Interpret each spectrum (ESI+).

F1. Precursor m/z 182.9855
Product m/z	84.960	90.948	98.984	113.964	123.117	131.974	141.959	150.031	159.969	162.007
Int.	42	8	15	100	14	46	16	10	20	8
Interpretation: Reads as inorganic or metal-containing ion. tR 163 s.

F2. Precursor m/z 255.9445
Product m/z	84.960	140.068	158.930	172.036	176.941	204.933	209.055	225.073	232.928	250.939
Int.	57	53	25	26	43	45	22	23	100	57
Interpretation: Reads as inorganic or metal-containing ion. tR 176 s.

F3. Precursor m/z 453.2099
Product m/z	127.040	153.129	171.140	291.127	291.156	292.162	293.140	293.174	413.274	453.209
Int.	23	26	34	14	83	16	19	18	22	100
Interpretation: Likely formula C21H34O9 ([M+Na]+, ion C21H34NaO9+). tR 174 s.

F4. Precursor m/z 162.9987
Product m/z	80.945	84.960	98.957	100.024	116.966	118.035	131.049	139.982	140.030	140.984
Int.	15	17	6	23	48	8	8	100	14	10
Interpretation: Reads as inorganic or metal-containing ion. tR 175 s.

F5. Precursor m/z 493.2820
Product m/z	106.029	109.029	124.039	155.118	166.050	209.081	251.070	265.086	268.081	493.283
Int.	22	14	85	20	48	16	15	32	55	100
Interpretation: Tentatively O=C1C2c3cc(ccc3OC2c2ccc(O)cc2)C2CC(O)=NCCCN1CCCCNCCCN2 or a related isomer (C28H36N4O4, [M+H]+). This scan alone may not settle the call. tR 174 s.
Candidates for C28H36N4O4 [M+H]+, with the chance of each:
  O=C1C2c3cc(ccc3OC2c2ccc(O)cc2)C2CC(O)=NCCCN1CCCCNCCCN2 (28%)
  O=C1CC2NCCCNCCCCN(CCCN1)C(=O)C=Cc1ccc(O)c(c1)Oc1ccc2cc1 (10%)
  O=C1CC2NCCCNCCCCN(CCCN1)C(=O)C1c3c(cccc32)OC1c1ccc(O)cc1 (9%)
  O=C1CC2NCCCCNCCCN(CCCN1)C(=O)C1c3cc2ccc3OC1c1ccc(O)cc1 (5%)
  not listed (48%)
Assigned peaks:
  106.029 C6H4NO+
  109.029 C6H5O2+
  124.039 C6H6NO2+
  155.118 C8H15N2O+
  166.050 C8H8NO3+
  209.081 C11H13O4+
  251.070 C16H11O3+
  265.086 C17H13O3+
  493.283 C28H37N4O4+ precursor

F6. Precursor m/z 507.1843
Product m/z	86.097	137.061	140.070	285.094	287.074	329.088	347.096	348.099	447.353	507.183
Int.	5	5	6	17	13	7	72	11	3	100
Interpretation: Ion formula C20H36KO12+; adduct and structure open. This ion alone may not settle the call. tR 165 s.

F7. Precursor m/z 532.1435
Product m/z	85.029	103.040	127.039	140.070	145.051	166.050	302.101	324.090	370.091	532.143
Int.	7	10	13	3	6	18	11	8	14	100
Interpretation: Best ion formula, uncertain: C23H27NNaO12+. This ion alone may not settle the call. tR 163 s.
Assigned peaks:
  85.029 C4H5O2+
  127.039 C6H7O3+
  140.070 C7H10NO2+
  166.050 C8H8NO3+
  324.090 C9H19NNaO10+
  532.143 C23H27NNaO12+ precursor

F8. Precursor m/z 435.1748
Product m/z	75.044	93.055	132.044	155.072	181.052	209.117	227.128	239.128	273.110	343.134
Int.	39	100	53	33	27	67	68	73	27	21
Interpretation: Likely formula C21H26N2O8 ([M+H]+, ion C21H27N2O8+). This scan alone may not settle the call. tR 170 s.
Candidates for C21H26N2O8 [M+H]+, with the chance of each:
  O=C(Nc1ccc(Cc2ccc(NC(=O)OCC(O)CO)cc2)cc1)OCC(O)CO (in silico) (13%)
  not listed (87%)
Assigned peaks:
  75.044 C3H7O2+
  93.055 C3H9O3+
  132.044 C8H6NO+
  155.072 C11H9N+•
  181.052 C12H7NO+•
  209.117 C12H17O3+
  227.128 C12H19O4+
  239.128 C13H19O4+

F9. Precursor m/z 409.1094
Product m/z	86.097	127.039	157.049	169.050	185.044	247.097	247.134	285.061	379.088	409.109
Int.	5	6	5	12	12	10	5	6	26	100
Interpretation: Fragments with one fitting formula: 86.097 C5H12N+. Possible markers: 86.097 (leucine or isoleucine immonium). No confident formula. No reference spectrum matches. tR 170 s.

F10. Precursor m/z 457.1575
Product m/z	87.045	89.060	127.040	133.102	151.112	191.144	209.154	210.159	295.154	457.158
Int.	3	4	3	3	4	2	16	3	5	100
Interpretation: Likely formula C21H26N2O8 ([M+Na]+, ion C21H26N2NaO8+). Class: Benzene and substituted derivatives. This ion alone may not settle the call. tR 171 s.
Assigned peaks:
  87.045 C4H7O2+
  89.060 C4H9O2+
  127.040 C7H6NNa+•
  151.112 C10H15O+
  191.144 C13H19O+
  209.154 C13H21O2+
  295.154 C16H23O5+
  457.158 C21H26N2NaO8+ precursor

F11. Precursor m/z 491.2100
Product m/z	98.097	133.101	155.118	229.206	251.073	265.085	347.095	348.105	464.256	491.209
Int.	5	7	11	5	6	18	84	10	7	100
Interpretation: Tentatively Nonioside C, CCCCCCCC(=O)OC1OC(COC2OC(CO)C(O)C(O)C2O)C(O)C(O)C1O or a related isomer (C20H36O12, [M+Na]+). Class: Fatty Acyls. tR 164 s.
Candidates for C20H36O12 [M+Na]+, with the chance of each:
  Nonioside C, CCCCCCCC(=O)OC1OC(COC2OC(CO)C(O)C(O)C2O)C(O)C(O)C1O (52%)
  CCCCCCCC(=O)OC1(C2(CO)OC(CO)C(O)C2O)OC(CO)C(O)C(O)C1O (4%)
  CCCCCCCC(=O)OC1OC(CO)C(OC2OC(CO)C(O)C(O)C2O)C(O)C1O (3%)
  not listed (41%)
Assigned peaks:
  133.101 C10H13+
  251.073 C7H16NaO8+
  265.085 C17H13O3+
  347.095 C12H20NaO10+
  491.209 C20H36NaO12+ precursor

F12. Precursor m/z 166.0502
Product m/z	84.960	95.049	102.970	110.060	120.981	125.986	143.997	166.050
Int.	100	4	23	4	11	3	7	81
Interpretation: Probably not a sample metabolite as such: calcium adduct ion, CaC2H12N3O3+. tR 172 s.

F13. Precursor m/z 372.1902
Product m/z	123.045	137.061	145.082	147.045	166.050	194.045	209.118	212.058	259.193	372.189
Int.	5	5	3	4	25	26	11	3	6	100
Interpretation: Likely formula C18H27N3O4 ([M+Na]+, ion C18H27N3NaO4+). This ion alone may not settle the call. tR 176 s.
Assigned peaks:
  123.045 C7H7O2+
  147.045 C9H7O2+
  166.050 C8H8NO3+
  194.045 C9H8NO4+
  209.118 C12H17O3+
  259.193 C17H25NO+•
  372.189 C18H27N3NaO4+ precursor

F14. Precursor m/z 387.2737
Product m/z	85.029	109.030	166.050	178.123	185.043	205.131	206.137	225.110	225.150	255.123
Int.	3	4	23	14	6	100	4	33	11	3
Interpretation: Ion formula C20H36N4NaO2+; adduct and structure open. This scan alone may not settle the call. tR 173 s.
Assigned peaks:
  178.123 C11H16NO+
  205.131 C10H18N2NaO+
  225.150 C14H20NNa+•

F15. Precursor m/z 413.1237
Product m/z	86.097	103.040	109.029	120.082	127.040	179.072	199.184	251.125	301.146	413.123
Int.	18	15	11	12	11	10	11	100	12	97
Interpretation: Fragments with one fitting formula: 127.040 C6H7O3+, 120.082 C8H10N+, 109.029 C6H5O2+, 103.040 C4H7O3+, 86.097 C5H12N+. Possible markers: 86.097 (leucine or isoleucine immonium). No confident formula. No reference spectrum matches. tR 167 s.

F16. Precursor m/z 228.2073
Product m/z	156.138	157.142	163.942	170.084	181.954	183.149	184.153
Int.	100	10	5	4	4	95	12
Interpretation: Best ion formula, uncertain: C12H26N3O+. tR 172 s.
Assigned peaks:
  156.138 C9H18NO+ (loss of C3H8N2)
  183.149 C10H19N2O+ (loss of C2H7N)

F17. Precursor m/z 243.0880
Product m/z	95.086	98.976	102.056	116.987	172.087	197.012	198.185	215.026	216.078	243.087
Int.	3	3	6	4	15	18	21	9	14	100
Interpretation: Ion formula C12H11N4O2+; adduct and structure open. tR 164 s.

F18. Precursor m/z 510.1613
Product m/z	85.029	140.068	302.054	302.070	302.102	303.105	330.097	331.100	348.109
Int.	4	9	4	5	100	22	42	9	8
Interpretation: Likely formula C23H27NO12 ([M+H]+, ion C23H28NO12+). tR 164 s.
Assigned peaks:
  85.029 C4H5O2+
  302.102 C16H16NO5+
  330.097 C17H16NO6+
  348.109 C17H18NO7+

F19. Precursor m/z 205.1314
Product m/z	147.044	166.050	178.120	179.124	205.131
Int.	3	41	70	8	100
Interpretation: Best ion formula, uncertain: C10H18N2NaO+. tR 172 s.
Assigned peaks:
  178.120 C9H17NNaO+ (loss of HCN)
  205.131 C10H18N2NaO+ precursor

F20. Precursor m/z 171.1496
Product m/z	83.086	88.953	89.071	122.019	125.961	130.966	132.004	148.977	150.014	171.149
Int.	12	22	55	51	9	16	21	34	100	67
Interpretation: Best ion formula, uncertain: C9H19N2O+. This spectrum alone may not be enough to confirm it. Some main peaks are unassigned, so the spectrum may be mixed. tR 167 s.

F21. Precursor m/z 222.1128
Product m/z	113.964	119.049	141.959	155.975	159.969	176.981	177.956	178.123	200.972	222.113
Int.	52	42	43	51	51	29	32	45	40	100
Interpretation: Ion formula C12H16NO3+; adduct and structure open. This scan alone may not settle the call. Some main peaks are unassigned, so the spectrum may be mixed. tR 171 s.

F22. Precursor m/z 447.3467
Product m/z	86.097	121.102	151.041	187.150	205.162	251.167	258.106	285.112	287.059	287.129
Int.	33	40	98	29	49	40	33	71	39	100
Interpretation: Fragments with one fitting formula: 121.102 C9H13+, 86.097 C5H12N+. Possible markers: 86.097 (leucine or isoleucine immonium). No confident formula. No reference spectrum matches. tR 171 s.

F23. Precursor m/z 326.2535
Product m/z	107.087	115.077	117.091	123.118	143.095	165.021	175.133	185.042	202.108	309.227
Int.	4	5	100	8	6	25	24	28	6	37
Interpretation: Tentatively PPG (5), CC(O)COC(C)COC(C)COC(C)COC(C)CO or a related isomer (C15H32O6, [M+NH4]+). Class: Organooxygen compounds. tR 169 s.
Candidates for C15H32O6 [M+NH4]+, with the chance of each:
  PPG (5), CC(O)COC(C)COC(C)COC(C)COC(C)CO (32%)
  OCCCOCCCOCCCOCCCOCCCO (22%)
  CC(O)COCC(C)OCC(C)OCC(C)OCC(C)O (in silico) (6%)
  CC(O)COC(C)COCC(C)OCC(C)OCC(C)O (4%)
  CC(O)COCC(C)OC(C)COCC(C)OC(C)CO (3%)
  not listed (33%)
Assigned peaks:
  107.087 C8H11+
  117.091 C6H13O2+
  123.118 C9H15+
  175.133 C9H19O3+
  309.227 C15H33O6+ (loss of NH3)

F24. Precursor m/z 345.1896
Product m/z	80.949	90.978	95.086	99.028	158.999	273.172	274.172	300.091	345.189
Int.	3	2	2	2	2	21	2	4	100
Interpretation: Ion formula C15H30NaO7+; adduct and structure open. This scan alone may not settle the call. tR 175 s.

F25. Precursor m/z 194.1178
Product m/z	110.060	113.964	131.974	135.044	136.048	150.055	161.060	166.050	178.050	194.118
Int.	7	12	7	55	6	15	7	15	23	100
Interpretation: Likely formula C11H15NO2 ([M+H]+, ion C11H16NO2+). tR 169 s.
Assigned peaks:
  110.060 C6H8NO+ (loss of C5H8O)
  135.044 C8H7O2+ (loss of C3H9N)
  150.055 C8H8NO2+ (loss of C3H8)
  194.118 C11H16NO2+ precursor

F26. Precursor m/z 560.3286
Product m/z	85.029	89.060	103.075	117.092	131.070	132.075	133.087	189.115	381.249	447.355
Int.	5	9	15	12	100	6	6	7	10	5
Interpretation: Best ion formula, uncertain: C24H50NO13+. tR 169 s.
Assigned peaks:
  89.060 C4H9O2+
  103.075 C5H11O2+
  131.070 C6H11O3+
  381.249 C18H37O8+

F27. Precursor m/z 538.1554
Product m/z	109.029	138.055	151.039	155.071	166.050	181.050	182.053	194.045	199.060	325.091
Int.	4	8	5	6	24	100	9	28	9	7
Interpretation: Likely formula C24H27NO13 ([M+H]+, ion C24H28NO13+). tR 173 s.
Assigned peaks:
  109.029 C6H5O2+
  138.055 C7H8NO2+
  151.039 C8H7O3+
  155.071 C8H11O3+
  166.050 C8H8NO3+
  181.050 C9H9O4+
  194.045 C9H8NO4+
  199.060 C9H11O5+
  325.091 C15H17O8+

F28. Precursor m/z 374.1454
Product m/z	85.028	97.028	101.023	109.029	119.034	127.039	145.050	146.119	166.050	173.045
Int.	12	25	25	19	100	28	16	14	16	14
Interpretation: Likely formula C16H20O9 ([M+NH4]+, ion C16H24NO9+). tR 166 s.
Candidates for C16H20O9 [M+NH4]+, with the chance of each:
  COC(=O)CC(=O)OCC1OC(Oc2ccccc2)C(O)C(O)C1O (in silico) (16%)
  not listed (84%)
Assigned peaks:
  85.028 C4H5O2+
  97.028 C5H5O2+
  101.023 C4H5O3+
  109.029 C6H5O2+
  119.034 C4H7O4+
  127.039 C6H7O3+
  145.050 C6H9O4+
  166.050 C8H8NO3+
  173.045 C7H9O5+

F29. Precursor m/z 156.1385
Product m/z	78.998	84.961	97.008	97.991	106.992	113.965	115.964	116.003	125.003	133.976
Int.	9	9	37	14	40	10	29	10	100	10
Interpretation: Ion formula C9H18NO+; adduct and structure open. Possibly formed in the source. Some main peaks are unassigned, so the spectrum may be mixed. tR 173 s.

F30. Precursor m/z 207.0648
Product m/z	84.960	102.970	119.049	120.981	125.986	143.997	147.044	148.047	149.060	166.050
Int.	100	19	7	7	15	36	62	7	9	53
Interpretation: Probably not a sample metabolite as such: calcium adduct ion, CaC5H15N2O4+. tR 163 s.

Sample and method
Organism or sample type: Zea mays with Bacillus subtilis
Instrument: Q-Exactive
Preparation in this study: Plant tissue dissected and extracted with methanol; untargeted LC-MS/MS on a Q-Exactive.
Treatment: Bacillus subtilis inoculation
Extract: methanol
Material: corn plant tissue
Title: Corn-Bacillus Interaction V
Keywords: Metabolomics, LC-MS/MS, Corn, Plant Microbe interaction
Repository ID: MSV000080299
